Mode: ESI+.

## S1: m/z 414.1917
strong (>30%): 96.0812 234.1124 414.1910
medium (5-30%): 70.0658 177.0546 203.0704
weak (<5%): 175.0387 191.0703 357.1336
Ion formula probably C23H28NO6+. RT = 288 s.
Fragment ions: 414.1910 C23H28NO6+ precursor | 234.1124 C13H16NO3+ loss of C10H12O3 | 203.0704 C12H11O3+ | 177.0546 C10H9O3+ | 96.0812 C6H10N+ | 70.0658 C4H8N+

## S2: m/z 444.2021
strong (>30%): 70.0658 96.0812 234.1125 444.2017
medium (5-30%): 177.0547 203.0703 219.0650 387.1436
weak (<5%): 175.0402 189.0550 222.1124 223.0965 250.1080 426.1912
Ion formula probably C24H30NO7+. RT = 288 s.
Fragment ions: 444.2017 C24H30NO7+ precursor | 426.1912 C24H28NO6+ loss of H2O | 387.1436 C21H23O7+ loss of C3H7N | 234.1125 C13H16NO3+ | 219.0650 C12H11O4+ | 203.0703 C12H11O3+ | 177.0547 C10H9O3+ | 96.0812 C6H10N+ | 70.0658 C4H8N+

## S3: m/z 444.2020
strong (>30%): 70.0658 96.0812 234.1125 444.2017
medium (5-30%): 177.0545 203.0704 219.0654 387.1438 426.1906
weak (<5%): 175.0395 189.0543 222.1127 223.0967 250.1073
Ion formula probably C24H30NO7+. RT = 289 s.
Fragment ions: 444.2017 C24H30NO7+ precursor | 426.1906 C24H28NO6+ loss of H2O | 387.1438 C21H23O7+ loss of C3H7N | 234.1125 C13H16NO3+ | 219.0654 C12H11O4+ | 203.0704 C12H11O3+ | 177.0545 C10H9O3+ | 96.0812 C6H10N+ | 70.0658 C4H8N+

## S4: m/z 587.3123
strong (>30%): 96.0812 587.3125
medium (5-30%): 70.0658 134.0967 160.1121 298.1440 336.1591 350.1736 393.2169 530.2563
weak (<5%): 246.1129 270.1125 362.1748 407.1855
Fragments with one fitting formula: 160.1121 C11H14N+, 134.0967 C9H12N+, 96.0812 C6H10N+. RT = 290 s

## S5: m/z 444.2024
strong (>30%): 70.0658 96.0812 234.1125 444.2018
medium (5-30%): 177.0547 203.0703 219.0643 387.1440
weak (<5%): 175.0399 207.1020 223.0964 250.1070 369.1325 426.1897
Ion formula probably C24H30NO7+. RT = 290 s.
Fragment ions: 444.2018 C24H30NO7+ precursor | 387.1440 C21H23O7+ loss of C3H7N | 250.1070 C13H16NO4+ loss of C11H14O3 | 234.1125 C13H16NO3+ | 223.0964 C12H15O4+ | 203.0703 C12H11O3+ | 177.0547 C10H9O3+ | 96.0812 C6H10N+ | 70.0658 C4H8N+

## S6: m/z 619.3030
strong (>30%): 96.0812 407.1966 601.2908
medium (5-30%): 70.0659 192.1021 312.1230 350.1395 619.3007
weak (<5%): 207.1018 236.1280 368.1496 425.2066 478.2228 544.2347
Fragments with one fitting formula: 96.0812 C6H10N+. Ranked ion formulas (unconfirmed): C35H43N2O8+ (score 0.18, explains 92%). RT = 291 s

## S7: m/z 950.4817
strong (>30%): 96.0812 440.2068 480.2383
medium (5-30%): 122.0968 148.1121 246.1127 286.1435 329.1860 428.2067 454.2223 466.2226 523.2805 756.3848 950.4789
Fragments with one fitting formula: 148.1121 C10H14N+, 122.0968 C8H12N+, 96.0812 C6H10N+. RT = 292 s

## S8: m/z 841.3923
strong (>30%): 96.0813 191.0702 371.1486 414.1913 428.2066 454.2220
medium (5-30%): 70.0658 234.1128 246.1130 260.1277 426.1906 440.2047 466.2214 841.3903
Fragments with one fitting formula: 96.0813 C6H10N+, 70.0658 C4H8N+. RT = 293 s

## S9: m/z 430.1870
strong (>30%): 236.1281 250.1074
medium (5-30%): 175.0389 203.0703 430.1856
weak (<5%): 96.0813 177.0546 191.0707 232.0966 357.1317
Ion formula probably C23H28NO7+. RT = 293 s.
Fragment ions: 430.1856 C23H28NO7+ precursor | 250.1074 C13H16NO4+ loss of C10H12O3 | 236.1281 C13H18NO3+ loss of C10H10O4 | 203.0703 C12H11O3+ | 177.0546 C10H9O3+ | 175.0389 C10H7O3+

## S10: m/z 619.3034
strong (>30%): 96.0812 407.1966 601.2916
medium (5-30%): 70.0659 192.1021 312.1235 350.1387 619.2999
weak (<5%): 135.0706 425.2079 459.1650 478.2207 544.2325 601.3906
Fragments with one fitting formula: 96.0812 C6H10N+. Ranked ion formulas (unconfirmed): C35H43N2O8+ (score 0.14, explains 79%). RT = 293 s

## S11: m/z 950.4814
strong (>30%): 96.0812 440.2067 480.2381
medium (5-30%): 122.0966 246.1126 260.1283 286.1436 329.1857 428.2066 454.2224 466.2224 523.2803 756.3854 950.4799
Fragments with one fitting formula: 122.0966 C8H12N+, 96.0812 C6H10N+. RT = 293 s

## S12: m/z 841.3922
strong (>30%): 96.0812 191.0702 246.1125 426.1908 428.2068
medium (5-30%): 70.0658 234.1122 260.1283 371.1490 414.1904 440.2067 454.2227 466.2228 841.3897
Fragments with one fitting formula: 96.0812 C6H10N+, 70.0658 C4H8N+. RT = 294 s

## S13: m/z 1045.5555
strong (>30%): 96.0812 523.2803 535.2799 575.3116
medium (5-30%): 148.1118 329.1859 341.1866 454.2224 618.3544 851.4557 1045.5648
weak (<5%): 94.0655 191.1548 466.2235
Fragments with one fitting formula: 148.1118 C10H14N+, 96.0812 C6H10N+. RT = 294 s

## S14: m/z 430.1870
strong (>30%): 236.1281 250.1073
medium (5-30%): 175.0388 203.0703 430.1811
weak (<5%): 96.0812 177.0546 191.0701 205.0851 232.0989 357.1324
Ion formula probably C23H28NO7+. RT = 294 s.
Fragment ions: 250.1073 C13H16NO4+ loss of C10H12O3 | 236.1281 C13H18NO3+ loss of C10H10O4 | 203.0703 C12H11O3+ | 177.0546 C10H9O3+ | 175.0388 C10H7O3+

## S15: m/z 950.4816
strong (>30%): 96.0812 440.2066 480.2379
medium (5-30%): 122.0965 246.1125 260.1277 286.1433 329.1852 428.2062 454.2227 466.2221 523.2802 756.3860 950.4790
Fragments with one fitting formula: 122.0965 C8H12N+, 96.0812 C6H10N+. RT = 295 s

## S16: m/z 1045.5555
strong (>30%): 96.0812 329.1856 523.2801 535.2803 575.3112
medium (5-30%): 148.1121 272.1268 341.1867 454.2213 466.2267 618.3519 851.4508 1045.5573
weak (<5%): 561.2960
Possibly a dimer of the ion at 523.2801. Fragments with one fitting formula: 148.1121 C10H14N+, 96.0812 C6H10N+. RT = 296 s

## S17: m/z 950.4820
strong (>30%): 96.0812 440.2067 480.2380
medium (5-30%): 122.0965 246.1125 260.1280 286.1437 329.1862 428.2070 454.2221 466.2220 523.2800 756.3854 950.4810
Fragments with one fitting formula: 122.0965 C8H12N+, 96.0812 C6H10N+. RT = 296 s

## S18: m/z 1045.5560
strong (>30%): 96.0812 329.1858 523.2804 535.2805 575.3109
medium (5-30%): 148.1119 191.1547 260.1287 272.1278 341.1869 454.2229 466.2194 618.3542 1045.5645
Possibly a dimer of the ion at 523.2804. Fragments with one fitting formula: 148.1119 C10H14N+, 96.0812 C6H10N+. RT = 297 s

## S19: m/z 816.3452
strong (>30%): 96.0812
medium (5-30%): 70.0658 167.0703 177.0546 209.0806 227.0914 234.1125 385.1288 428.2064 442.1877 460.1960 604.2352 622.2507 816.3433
Ion formula probably C45H51N3NaO10+. Another ion of the same compound would help confirm this. RT = 297 s.
Fragment ions: 816.3433 C45H51N3NaO10+ precursor | 604.2352 C37H34NO7+ | 442.1877 C24H28NO7+ | 385.1288 C21H21O7+ | 234.1125 C13H16NO3+ | 227.0914 C11H15O5+ | 209.0806 C11H13O4+ | 177.0546 C10H9O3+ | 167.0703 C9H11O3+ | 96.0812 C6H10N+ | 70.0658 C4H8N+

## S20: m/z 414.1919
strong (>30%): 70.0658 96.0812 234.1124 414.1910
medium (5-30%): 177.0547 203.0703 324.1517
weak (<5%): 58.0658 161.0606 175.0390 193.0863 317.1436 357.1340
Ion formula probably C23H28NO6+. RT = 297 s.
Fragment ions: 414.1910 C23H28NO6+ precursor | 357.1340 C20H21O6+ loss of C3H7N | 234.1124 C13H16NO3+ loss of C10H12O3 | 203.0703 C12H11O3+ | 177.0547 C10H9O3+ | 96.0812 C6H10N+ | 70.0658 C4H8N+

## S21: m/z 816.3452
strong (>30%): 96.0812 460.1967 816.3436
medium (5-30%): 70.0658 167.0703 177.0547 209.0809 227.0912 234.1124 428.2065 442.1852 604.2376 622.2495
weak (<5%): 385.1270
Ion formula probably C45H51N3NaO10+. Another ion of the same compound would help confirm this. RT = 298 s.
Fragment ions: 816.3436 C45H51N3NaO10+ precursor | 460.1967 C24H30NO8+ | 385.1270 C19H22NaO7+ | 234.1124 C13H16NO3+ | 227.0912 C11H15O5+ | 209.0809 C11H13O4+ | 177.0547 C10H9O3+ | 167.0703 C9H11O3+ | 96.0812 C6H10N+ | 70.0658 C4H8N+

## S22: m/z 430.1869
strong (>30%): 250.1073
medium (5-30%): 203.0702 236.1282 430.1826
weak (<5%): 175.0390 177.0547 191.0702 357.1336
Ion formula probably C23H28NO7+. RT = 298 s.
Fragment ions: 430.1826 C23H28NO7+ precursor | 250.1073 C13H16NO4+ loss of C10H12O3 | 236.1282 C13H18NO3+ loss of C10H10O4 | 203.0702 C12H11O3+ | 175.0390 C10H7O3+

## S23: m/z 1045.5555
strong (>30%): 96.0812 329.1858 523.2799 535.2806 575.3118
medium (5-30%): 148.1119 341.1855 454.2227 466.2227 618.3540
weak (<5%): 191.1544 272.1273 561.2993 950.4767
Possibly a dimer of the ion at 523.2799. Fragments with one fitting formula: 148.1119 C10H14N+, 96.0812 C6H10N+. RT = 298 s

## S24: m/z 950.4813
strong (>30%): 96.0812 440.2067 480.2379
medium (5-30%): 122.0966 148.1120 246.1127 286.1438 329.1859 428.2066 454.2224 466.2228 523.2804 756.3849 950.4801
Fragments with one fitting formula: 148.1120 C10H14N+, 122.0966 C8H12N+, 96.0812 C6H10N+. RT = 299 s

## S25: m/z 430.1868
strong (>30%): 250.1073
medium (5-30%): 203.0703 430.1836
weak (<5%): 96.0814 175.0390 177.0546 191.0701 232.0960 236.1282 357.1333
Ion formula probably C23H28NO7+. RT = 299 s.
Fragment ions: 430.1836 C23H28NO7+ precursor | 250.1073 C13H16NO4+ loss of C10H12O3 | 236.1282 C13H18NO3+ loss of C10H10O4 | 203.0703 C12H11O3+ | 177.0546 C10H9O3+ | 175.0390 C10H7O3+

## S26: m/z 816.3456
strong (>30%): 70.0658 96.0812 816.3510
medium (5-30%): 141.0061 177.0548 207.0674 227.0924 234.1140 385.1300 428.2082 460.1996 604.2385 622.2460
Ion formula probably C45H51N3NaO10+. Another ion of the same compound would help confirm this. RT = 299 s.
Fragment ions: 816.3510 C45H51N3NaO10+ precursor | 622.2460 C37H36NO8+ loss of C8H15N2NaO2 | 460.1996 C28H27N3NaO2+ | 428.2082 C24H30NO6+ | 385.1300 C21H21O7+ | 234.1140 C14H15N2Na+• | 227.0924 C11H15O5+ | 177.0548 C10H9O3+ | 96.0812 C6H10N+ | 70.0658 C4H8N+

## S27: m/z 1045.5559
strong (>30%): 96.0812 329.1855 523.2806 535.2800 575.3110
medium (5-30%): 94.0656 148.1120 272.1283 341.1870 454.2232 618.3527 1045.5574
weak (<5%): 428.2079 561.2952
Possibly a dimer of the ion at 523.2806. Fragments with one fitting formula: 148.1120 C10H14N+, 96.0812 C6H10N+, 94.0656 C6H8N+. RT = 300 s

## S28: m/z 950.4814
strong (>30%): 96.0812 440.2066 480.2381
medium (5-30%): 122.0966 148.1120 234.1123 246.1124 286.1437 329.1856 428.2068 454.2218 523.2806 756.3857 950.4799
Fragments with one fitting formula: 148.1120 C10H14N+, 122.0966 C8H12N+, 96.0812 C6H10N+. RT = 300 s

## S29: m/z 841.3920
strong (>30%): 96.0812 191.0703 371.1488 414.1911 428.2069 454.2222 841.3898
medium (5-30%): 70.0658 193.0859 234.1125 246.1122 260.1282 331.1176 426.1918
Fragments with one fitting formula: 96.0812 C6H10N+. RT = 300 s

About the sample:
Organism or sample type: Areca catechu
MS platform: Orbitrap Fusion
Sample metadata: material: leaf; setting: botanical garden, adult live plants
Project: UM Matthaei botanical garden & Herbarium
Keywords: Plant peptides
MassIVE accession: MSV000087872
